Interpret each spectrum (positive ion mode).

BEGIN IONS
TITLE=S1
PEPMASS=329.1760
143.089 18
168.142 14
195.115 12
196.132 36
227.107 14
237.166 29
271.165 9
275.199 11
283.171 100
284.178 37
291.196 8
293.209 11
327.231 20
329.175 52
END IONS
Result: Assigned ions: 283.171 C19H23O2+, 237.166 C18H21+, 227.107 C15H15O2+. Likely formula C20H24O4 ([M+H]+, ion C20H25O4+). Estimated probability 0.74. tR 297 s.

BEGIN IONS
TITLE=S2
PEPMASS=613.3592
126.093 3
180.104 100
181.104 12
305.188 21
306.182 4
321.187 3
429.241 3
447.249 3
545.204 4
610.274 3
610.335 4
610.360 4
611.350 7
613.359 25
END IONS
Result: Fragments: 306.182 C16H24N3O3+, 305.188 C17H25N2O3+, 180.104 C10H14NO2+. Best ion formula, uncertain: C33H49N4O7+. Estimated probability 0.70. tR 300 s.

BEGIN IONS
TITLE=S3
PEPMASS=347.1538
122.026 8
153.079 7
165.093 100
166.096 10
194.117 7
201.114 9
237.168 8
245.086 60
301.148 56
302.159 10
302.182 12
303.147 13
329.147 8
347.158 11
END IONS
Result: Likely formula C16H26O6S ([M+H]+, ion C16H27O6S+). This scan alone may not settle the call. Estimated probability 0.75. tR 298 s.

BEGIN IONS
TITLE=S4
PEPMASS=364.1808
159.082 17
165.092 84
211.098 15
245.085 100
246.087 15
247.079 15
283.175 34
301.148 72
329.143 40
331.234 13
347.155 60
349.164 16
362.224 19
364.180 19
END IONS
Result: Likely formula C16H26O6S ([M+NH4]+, ion C16H30NO6S+). This scan alone may not settle the call. Estimated probability 0.83. tR 299 s.

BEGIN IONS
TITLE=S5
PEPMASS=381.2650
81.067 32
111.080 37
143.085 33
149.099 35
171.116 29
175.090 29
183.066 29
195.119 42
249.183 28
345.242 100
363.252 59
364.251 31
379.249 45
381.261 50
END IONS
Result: Peaks explained: 363.252 C22H35O4+, 345.242 C22H33O3+. Best ion formula, uncertain: C22H37O5+. tR 296 s.

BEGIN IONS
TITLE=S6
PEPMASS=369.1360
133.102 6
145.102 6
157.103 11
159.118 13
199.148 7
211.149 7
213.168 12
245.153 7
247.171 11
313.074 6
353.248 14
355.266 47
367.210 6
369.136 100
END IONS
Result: Best ion formula, uncertain: C16H26NaO6S+. This ion alone may not settle the call. tR 298 s.

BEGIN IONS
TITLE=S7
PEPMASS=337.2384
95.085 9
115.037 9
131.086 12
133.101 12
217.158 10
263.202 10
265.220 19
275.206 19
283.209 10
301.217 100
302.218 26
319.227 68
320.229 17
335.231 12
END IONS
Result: Fragment formulas: 319.227 C20H31O3+, 301.217 C20H29O2+, 263.202 C17H27O2+, 217.158 C15H21O+, 133.101 C10H13+, 131.086 C10H11+. Likely formula C20H32O4 ([M+H]+, ion C20H33O4+). Estimated probability 0.78. tR 300 s.

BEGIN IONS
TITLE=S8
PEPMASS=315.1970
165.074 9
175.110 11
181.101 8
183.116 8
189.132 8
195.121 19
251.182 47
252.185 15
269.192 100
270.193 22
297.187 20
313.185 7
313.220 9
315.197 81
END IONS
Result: Likely formula C20H26O3 ([M+H]+, ion C20H27O3+). This scan alone may not settle the call. Estimated probability 0.73. tR 295 s.

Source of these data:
Species: Mus musculus
Instrument: maXis
Run details: treatment: high-fat diet; time: 11 months; material: feces; health: NASH, obese, no IgM; antibiotics: none; method: reverse phase C18, ESI positive, maXis Impact HD; extract: ethanol-water (9:1); strain: C57Bl/6
Data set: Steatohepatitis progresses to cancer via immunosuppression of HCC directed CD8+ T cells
